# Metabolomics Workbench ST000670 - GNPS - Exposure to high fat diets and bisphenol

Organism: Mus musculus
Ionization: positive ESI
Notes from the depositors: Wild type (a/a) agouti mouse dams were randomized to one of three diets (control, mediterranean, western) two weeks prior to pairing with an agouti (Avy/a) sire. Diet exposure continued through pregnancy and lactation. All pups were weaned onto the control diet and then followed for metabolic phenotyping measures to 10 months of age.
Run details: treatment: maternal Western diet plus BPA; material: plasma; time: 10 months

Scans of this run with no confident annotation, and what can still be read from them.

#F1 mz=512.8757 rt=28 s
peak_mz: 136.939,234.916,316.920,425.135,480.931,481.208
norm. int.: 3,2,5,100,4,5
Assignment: Reads as inorganic or metal-containing ion. This scan alone may not settle the call.

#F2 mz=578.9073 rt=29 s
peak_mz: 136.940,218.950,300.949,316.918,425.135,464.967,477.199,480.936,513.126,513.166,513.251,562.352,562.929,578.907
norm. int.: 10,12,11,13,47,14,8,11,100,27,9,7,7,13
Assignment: Reads as inorganic or metal-containing ion. This scan alone may not settle the call.

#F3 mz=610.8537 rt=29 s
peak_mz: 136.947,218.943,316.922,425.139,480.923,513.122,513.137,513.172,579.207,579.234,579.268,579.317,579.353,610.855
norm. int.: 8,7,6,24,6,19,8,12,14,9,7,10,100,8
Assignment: Reads as inorganic or metal-containing ion. This scan alone may not settle the call.

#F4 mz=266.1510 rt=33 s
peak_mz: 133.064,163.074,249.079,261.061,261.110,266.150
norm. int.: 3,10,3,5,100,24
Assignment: Tentative composition C13H25KNO2+. This ion alone may not settle the call. Some main peaks are unassigned, so the spectrum may be mixed.

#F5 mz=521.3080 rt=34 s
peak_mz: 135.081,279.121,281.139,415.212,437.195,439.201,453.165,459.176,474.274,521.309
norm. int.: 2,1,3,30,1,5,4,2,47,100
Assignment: Tentative composition C24H50KO9+. This ion alone may not settle the call.

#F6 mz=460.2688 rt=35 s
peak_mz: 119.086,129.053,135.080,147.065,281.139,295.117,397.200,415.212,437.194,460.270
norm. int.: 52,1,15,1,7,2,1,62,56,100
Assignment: Tentative composition C26H38NO6+.
Peak formulas, by exact mass: 119.086 C9H11+ | 135.080 C9H11O+ | 281.139 C15H21O5+ | 415.212 C24H31O6+ loss of C2H7N | 460.270 C26H38NO6+ precursor

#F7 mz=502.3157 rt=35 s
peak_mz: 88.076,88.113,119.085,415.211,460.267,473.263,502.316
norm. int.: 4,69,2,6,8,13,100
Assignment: Candidate ion formulas, none certain: C29H44NO6+, score 0.27; C22H49NO9P+, score 0.16. Precursor loses C3H6 to 460.267. Small ions: 88.113 C5H14N+, 88.076 C4H10NO+.

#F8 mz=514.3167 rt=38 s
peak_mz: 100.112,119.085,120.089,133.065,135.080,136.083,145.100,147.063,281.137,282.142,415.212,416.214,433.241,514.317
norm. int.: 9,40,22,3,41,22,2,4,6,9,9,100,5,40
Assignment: Small ions: 119.085 C9H11+, 100.112 C6H14N+.
